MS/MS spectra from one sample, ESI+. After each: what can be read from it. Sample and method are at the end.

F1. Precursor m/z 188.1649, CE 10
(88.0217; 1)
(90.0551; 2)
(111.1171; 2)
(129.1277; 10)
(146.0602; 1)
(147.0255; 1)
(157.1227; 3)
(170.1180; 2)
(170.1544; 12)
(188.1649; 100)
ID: Likely formula C10H21NO2 ([M+H]+, ion C10H22NO2+). Estimated probability 0.74.
Annotated peaks: m/z 90.0551 C3H8NO2+ loss of C7H14; m/z 111.1171 C8H15+ loss of C2H7NO2; m/z 129.1277 C8H17O+ loss of C2H5NO; m/z 157.1227 C9H17O2+ loss of CH5N; m/z 170.1544 C10H20NO+ loss of H2O; m/z 188.1649 precursor

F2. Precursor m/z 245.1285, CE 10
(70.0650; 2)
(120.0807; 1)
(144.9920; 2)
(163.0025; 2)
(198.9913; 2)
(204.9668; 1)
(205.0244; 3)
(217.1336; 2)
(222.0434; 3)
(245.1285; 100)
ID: The ion is C14H17N2O2+. This scan alone may not settle the call.

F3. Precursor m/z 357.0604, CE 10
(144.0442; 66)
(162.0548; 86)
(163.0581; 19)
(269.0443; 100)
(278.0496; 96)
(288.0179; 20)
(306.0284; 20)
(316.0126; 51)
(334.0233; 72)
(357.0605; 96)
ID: Best ion formula, uncertain: C11H21N2O5S3+. This scan alone may not settle the call.

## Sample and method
Source given for the study: Homo sapiens
Title: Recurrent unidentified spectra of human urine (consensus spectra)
